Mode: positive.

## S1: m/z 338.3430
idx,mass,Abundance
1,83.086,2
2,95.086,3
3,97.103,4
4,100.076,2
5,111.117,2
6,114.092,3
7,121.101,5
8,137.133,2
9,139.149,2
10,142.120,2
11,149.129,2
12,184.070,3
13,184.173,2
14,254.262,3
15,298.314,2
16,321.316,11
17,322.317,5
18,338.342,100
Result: Likely the lipid FA 22:1 amide (C22H43NO, [M+H]+). Confidence 0.74. RT = 11.3 min.
Annotated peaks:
338.342 C22H44NO+ (precursor)
321.316 C22H41O+ loss of NH3
139.149 C10H19+ loss of C12H25NO
137.133 C10H17+
121.101 C9H13+
114.092 C6H12NO+
111.117 C8H15+
100.076 C5H10NO+
95.086 C7H11+
83.086 C6H11+

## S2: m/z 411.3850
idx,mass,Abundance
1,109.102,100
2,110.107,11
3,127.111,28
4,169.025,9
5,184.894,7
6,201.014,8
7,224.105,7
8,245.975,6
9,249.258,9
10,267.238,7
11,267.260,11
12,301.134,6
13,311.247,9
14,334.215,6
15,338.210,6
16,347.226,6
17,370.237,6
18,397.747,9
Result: Best ion formula, uncertain: C26H51O3+. Confidence 0.77. RT = 11.3 min.
Annotated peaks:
249.258 C18H33+ loss of C8H18O3
109.102 C8H13+

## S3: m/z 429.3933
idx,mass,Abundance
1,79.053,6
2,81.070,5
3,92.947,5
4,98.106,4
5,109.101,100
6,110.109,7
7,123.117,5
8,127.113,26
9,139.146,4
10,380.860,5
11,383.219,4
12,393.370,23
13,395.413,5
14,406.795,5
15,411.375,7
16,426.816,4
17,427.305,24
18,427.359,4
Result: Best ion formula, uncertain: C26H53O4+. This scan alone may not settle the call. Confidence 0.80. RT = 11.3 min.
Annotated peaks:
127.113 C8H15O+
123.117 C9H15+
109.101 C8H13+
81.070 C6H9+

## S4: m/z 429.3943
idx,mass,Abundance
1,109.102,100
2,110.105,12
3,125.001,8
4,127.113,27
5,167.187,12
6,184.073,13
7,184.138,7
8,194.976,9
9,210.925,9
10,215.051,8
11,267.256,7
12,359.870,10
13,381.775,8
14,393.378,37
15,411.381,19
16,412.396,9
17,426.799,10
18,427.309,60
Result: Best ion formula, uncertain: C26H53O4+. RT = 11.4 min

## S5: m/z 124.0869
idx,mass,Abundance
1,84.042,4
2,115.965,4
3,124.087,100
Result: The ion is C6H10N3+. This scan alone may not settle the call. RT = 11.6 min

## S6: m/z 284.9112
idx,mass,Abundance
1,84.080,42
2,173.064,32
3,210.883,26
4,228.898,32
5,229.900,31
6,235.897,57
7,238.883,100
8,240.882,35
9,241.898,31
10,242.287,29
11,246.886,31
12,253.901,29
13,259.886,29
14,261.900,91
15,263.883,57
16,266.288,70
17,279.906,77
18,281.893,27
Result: Reads as inorganic or metal-containing ion. Confidence 0.65. RT = 11.6 min

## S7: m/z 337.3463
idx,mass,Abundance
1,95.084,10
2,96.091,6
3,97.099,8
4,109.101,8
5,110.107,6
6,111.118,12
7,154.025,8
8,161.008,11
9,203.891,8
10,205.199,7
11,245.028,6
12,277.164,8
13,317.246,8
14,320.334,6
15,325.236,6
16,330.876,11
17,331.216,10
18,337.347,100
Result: Best ion formula, uncertain: C23H45O+. This ion alone may not settle the call. RT = 11.8 min

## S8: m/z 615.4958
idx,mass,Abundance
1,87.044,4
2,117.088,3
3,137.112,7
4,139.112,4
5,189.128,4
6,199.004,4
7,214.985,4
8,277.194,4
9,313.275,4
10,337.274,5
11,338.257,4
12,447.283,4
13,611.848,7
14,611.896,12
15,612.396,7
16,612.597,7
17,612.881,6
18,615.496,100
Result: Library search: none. No confident formula. Small ions: 139.112 C9H15O+, 87.044 C4H7O2+. RT = 11.8 min

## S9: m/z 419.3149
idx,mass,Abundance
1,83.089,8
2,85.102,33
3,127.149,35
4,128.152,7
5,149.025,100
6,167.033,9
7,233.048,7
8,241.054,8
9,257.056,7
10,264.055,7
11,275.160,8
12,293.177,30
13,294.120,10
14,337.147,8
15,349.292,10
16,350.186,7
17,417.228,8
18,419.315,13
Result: Likely formula C26H42O4 ([M+H]+, ion C26H43O4+). Class: Benzene and substituted derivatives. Confidence 0.77. RT = 12.0 min.
Annotated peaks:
419.315 C26H43O4+ (precursor)
293.177 C17H25O4+ loss of C9H18
149.025 C8H5O3+
127.149 C9H19+
85.102 C6H13+

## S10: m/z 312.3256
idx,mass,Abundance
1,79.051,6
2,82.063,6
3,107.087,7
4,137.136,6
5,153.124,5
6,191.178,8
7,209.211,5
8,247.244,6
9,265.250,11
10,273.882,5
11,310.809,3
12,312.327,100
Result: Best ion formula, uncertain: C20H42NO+. This scan alone may not settle the call. RT = 12.1 min

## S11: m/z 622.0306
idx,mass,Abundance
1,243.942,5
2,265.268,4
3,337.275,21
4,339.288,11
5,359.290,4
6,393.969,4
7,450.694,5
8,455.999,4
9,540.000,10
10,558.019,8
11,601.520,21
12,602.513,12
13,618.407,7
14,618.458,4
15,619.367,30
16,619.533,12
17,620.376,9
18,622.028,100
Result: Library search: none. No confident formula. RT = 12.1 min

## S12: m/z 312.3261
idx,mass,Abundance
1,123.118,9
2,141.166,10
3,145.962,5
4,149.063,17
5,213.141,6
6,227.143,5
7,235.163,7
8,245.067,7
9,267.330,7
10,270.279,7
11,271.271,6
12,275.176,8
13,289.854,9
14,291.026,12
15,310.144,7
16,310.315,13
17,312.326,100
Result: Best ion formula, uncertain: C20H42NO+. This scan alone may not settle the call. RT = 12.1 min

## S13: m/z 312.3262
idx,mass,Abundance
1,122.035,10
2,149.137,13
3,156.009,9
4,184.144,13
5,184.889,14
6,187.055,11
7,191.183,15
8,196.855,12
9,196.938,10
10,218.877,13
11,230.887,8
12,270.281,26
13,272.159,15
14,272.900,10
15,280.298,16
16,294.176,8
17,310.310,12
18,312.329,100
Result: Best ion formula, uncertain: C20H42NO+. RT = 12.3 min

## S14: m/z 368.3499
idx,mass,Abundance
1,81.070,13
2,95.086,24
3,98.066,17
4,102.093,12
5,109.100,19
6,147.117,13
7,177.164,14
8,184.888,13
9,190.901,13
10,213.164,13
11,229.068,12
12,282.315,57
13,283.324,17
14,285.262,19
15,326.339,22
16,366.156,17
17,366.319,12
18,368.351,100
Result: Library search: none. No confident formula. Losses from the precursor: C2H2O to 326.339. Small ions: 147.117 C11H15+, 95.086 C7H11+, 81.070 C6H9+. RT = 12.3 min

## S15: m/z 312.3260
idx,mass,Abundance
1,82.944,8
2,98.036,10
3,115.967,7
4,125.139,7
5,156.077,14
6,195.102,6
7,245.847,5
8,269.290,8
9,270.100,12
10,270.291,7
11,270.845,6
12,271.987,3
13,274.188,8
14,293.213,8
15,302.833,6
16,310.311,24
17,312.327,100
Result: Best ion formula, uncertain: C20H42NO+. This scan alone may not settle the call. RT = 12.3 min

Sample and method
Organism or sample type: Mus musculus
Mass spectrometer: maXis
Treatment: saline, Streptococcus
Material: small intestine
Study: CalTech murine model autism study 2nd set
